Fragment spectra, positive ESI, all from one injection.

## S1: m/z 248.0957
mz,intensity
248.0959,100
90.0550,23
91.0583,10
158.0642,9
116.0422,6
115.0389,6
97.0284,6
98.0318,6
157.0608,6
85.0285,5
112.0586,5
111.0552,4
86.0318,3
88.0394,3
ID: Ion C9H15N2O6+, likely [M+H]+ of C9H14N2O6; structure open. Class: Carboxylic acids and derivatives. What was isolated is the M+1 isotope of that ion. (p = 0.88). Collision energy 30.

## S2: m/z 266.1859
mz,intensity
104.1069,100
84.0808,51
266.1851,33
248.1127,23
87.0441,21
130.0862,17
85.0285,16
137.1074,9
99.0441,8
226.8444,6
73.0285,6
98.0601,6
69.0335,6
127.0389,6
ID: Formula candidates: C14H24N3O2+ 0.60. Assuming C14H24N3O2+: fragments: 137.1074 C8H13N2+, 130.0862 C6H12NO2+, 104.1069 C5H14NO+, 99.0441 C5H7O2+, 98.0601 C5H8NO+, 87.0441 C4H7O2+, 85.0285 C4H5O2+, 84.0808 C5H10N+, 73.0285 C3H5O2+, 69.0335 C4H5O+. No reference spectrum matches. Collision energy 30.

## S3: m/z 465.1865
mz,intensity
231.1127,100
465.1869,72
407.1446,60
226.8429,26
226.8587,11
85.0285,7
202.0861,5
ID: Formula candidates: C22H29N2O9+ 0.62. The first would be C22H28N2O9 as [M+H]+. Assuming C22H29N2O9+: main product ions: 407.1446 C19H23N2O8+, 231.1127 C13H15N2O2+, 202.0861 C12H12NO2+, 85.0285 C4H5O2+. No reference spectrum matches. Collision energy 30.

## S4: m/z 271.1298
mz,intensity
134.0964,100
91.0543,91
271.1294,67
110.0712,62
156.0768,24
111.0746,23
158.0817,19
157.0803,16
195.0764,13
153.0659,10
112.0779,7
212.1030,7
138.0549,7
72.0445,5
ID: Small ions: 153.0659 C7H9N2O2+, 138.0549 C7H8NO2+, 134.0964 C9H12N+, 110.0712 C5H8N3+, 91.0543 C7H7+, 72.0445 C3H6NO+. Possible markers: 110.0712 (histidine immonium), 91.0543 (benzyl or tropylium). Formula candidates: C13H15N6O+ 0.08. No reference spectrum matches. Collision energy 30.

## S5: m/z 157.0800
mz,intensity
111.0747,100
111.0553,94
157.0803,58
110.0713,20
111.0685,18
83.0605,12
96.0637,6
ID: The ion is C6H10N3O2+. Class: Carboxylic acids and derivatives. What was isolated is the M+1 isotope of that ion. (p = 0.97). Collision energy 30.

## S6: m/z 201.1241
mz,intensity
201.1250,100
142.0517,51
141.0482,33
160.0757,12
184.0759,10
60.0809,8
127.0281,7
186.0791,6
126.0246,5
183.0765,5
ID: Tentative composition C9H18N3S+. What was isolated is the M+1 isotope of that ion. Collision energy 30.

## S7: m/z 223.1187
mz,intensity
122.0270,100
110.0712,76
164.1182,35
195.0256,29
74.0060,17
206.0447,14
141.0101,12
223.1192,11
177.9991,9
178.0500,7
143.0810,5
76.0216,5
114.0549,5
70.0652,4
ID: The ion is C10H15N4O2+. Collision energy 30.

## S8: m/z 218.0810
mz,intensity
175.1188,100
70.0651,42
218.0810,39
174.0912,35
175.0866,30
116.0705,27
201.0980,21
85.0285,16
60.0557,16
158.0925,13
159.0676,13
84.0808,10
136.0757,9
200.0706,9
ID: The ion is C12H12NO3+. This scan alone may not settle the call. Collision energy 30.

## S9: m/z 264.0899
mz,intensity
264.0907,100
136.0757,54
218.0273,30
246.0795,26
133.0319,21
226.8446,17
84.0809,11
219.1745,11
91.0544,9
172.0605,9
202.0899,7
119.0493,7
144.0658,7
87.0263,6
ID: Neutral losses: H2O to 246.0795. Small ions: 172.0605 C7H10NO4+, 144.0658 C6H10NO3+, 136.0757 C8H10NO+, 91.0544 C7H7+, 84.0809 C5H10N+. Possible markers: 136.0757 (tyrosine immonium), 91.0544 (benzyl or tropylium), 84.0809 (lysine or pipecolate immonium). No confident formula. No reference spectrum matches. Collision energy 30.

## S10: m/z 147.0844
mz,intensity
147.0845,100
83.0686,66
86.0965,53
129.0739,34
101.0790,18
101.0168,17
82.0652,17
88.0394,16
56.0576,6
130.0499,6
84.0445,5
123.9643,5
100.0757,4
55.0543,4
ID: The ion is C6H12NO3+. What was isolated is the M+1 isotope of that ion. Collision energy 30.

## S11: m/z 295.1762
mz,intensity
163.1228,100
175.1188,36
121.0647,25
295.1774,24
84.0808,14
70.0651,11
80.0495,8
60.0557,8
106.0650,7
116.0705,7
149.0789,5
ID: Tentative composition C14H23N4O3+. (p = 0.57). Collision energy 30.
Fragment ions: m/z 70.0651 C4H8N+ | m/z 80.0495 C5H6N+ | m/z 84.0808 C5H10N+ | m/z 106.0650 C7H8N+ | m/z 116.0705 C5H10NO2+ | m/z 121.0647 C8H9O+ | m/z 163.1228 C10H15N2+ | m/z 175.1188 C6H15N4O2+ | m/z 295.1774 C14H23N4O3+ (precursor)

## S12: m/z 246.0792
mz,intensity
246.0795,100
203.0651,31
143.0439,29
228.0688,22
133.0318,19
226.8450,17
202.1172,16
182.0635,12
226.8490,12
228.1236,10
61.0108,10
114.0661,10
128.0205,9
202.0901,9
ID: Neutral losses: H2O to 228.0688, CO2 to 202.0901, CH2O2 + H2O to 182.0635. No confident formula. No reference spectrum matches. Collision energy 30.

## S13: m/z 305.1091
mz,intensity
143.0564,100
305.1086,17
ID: Likely Vicine, Nc1nc(N)c(OC2OC(CO)C(O)C(O)C2O)c(=O)[nH]1 or a close isomer (C10H16N4O7, [M+H]+). (p = 0.78). Collision energy 30.
Possible structures for C10H16N4O7 [M+H]+ (probability): Vicine, Nc1nc(N)c(OC2OC(CO)C(O)C(O)C2O)c(=O)[nH]1: 22% | not listed: 78%
Fragment ions: m/z 143.0564 C4H7N4O2+ | m/z 305.1086 C10H17N4O7+ (precursor)

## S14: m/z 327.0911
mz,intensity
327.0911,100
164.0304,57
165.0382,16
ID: [M+Na]+ of C10H16N4O7; a weak lead is Vicine, Nc1nc(N)c(OC2OC(CO)C(O)C(O)C2O)c(=O)[nH]1 or something close to it. Class: Organooxygen compounds. (p = 0.62). Collision energy 30.
Possible structures for C10H16N4O7 [M+Na]+ (probability): Vicine, Nc1nc(N)c(OC2OC(CO)C(O)C(O)C2O)c(=O)[nH]1: 48% | not listed: 52%
Fragment ions: m/z 164.0304 C3H6N3O5+ | m/z 165.0382 C4H6N4NaO2+ | m/z 327.0911 C10H16N4NaO7+ (precursor)

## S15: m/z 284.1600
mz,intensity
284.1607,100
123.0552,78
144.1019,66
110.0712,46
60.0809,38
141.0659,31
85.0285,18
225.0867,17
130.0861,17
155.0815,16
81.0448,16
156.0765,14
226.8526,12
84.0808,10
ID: Tentative composition C13H22N3O4+. (p = 0.57). Collision energy 30.
Fragment ions: m/z 60.0809 C3H10N+ | m/z 81.0448 C4H5N2+ | m/z 84.0808 C5H10N+ | m/z 85.0285 C4H5O2+ | m/z 110.0712 C5H8N3+ | m/z 123.0552 C6H7N2O+ | m/z 130.0861 C6H12NO2+ | m/z 141.0659 C6H9N2O2+ | m/z 144.1019 C7H14NO2+ | m/z 155.0815 C7H11N2O2+ | m/z 156.0765 C6H10N3O2+ | m/z 225.0867 C10H13N2O4+ | m/z 284.1607 C13H22N3O4+ (precursor)
